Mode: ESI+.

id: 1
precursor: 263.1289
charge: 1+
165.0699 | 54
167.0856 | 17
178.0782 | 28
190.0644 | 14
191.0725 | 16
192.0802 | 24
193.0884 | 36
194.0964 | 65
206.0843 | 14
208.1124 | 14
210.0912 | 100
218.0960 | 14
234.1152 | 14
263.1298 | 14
Unassigned. Retention time: 448 s.

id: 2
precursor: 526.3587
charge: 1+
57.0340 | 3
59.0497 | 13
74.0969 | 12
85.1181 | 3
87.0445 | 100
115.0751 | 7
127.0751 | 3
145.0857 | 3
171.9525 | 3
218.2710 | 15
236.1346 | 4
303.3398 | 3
Ranked ion formulas (unconfirmed): C25H52NO10+ (score 0.67, explains 55%). Under C25H52NO10+: peaks explained: 115.0751 C6H11O2+, 87.0445 C4H7O2+, 59.0497 C3H7O+. Retention time: 450 s.

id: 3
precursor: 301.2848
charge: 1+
57.0705 | 14 = C4H9+
74.0970 | 100 = C4H12N+
81.0703 | 9 = C6H9+
95.0858 | 11 = C7H11+
109.1017 | 13 = C8H13+ (loss of C9H24N2O2)
131.0857 | 7 = C10H11+ (loss of C7H26N2O2)
133.1014 | 8 = C10H13+ (loss of C7H24N2O2)
145.1012 | 8 = C11H13+ (loss of C6H24N2O2)
147.1171 | 8 = C11H15+ (loss of C6H22N2O2)
173.1334 | 9
199.1117 | 8
219.1627 | 21
255.1752 | 12
283.1684 | 12
Tentative composition C17H37N2O2+. This scan alone may not settle the call. Confidence 0.69. Retention time: 452 s.

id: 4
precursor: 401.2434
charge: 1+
57.0707 | 13 = C4H9+
68.9352 | 5
74.0971 | 100 = C4H12N+
107.0863 | 5 = C8H11+
169.1034 | 5
197.8861 | 5
198.1669 | 5
303.3347 | 6
Tentative composition C23H33N2O4+. This scan alone may not settle the call. Confidence 0.73. Retention time: 454 s.

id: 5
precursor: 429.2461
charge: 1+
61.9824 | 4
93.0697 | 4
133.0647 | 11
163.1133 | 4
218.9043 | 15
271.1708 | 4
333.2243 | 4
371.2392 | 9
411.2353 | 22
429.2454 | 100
Losses from the precursor: H2O to 411.2353. Low-mass fragments fit 93.0697 C7H9+. Retention time: 464 s.

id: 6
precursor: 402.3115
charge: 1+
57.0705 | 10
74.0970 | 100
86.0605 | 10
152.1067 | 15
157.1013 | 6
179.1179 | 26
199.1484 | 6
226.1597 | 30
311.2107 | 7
Low-mass fragments fit 157.1013 C12H13+, 152.1067 C9H14NO+, 86.0605 C4H8NO+. Retention time: 466 s.

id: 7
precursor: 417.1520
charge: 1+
155.0674 | 14 = C6H12NaO3+
218.0141 | 26
303.0837 | 36 = C14H16NaO6+ (loss of C6H10O2)
303.3510 | 5
402.0636 | 5
417.1503 | 100 = C20H26NaO8+ (precursor)
Likely formula C20H26O8 ([M+Na]+, ion C20H26NaO8+). Confidence 0.72. Retention time: 469 s.

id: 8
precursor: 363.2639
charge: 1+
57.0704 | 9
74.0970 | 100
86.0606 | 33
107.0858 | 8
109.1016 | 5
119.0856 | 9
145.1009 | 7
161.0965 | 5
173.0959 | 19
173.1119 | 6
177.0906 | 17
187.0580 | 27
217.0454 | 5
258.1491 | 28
Low-mass fragments fit 173.0959 C12H13O+, 145.1009 C11H13+, 119.0856 C9H11+, 109.1016 C8H13+, 107.0858 C8H11+. Retention time: 472 s.

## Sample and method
Source given for the study: environmental samples
MS platform: Q Exactive HF
Preparation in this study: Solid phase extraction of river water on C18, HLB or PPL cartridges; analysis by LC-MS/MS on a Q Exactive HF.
Run details: extract: HLB solid phase extraction; material: river water dissolved organic matter
Study: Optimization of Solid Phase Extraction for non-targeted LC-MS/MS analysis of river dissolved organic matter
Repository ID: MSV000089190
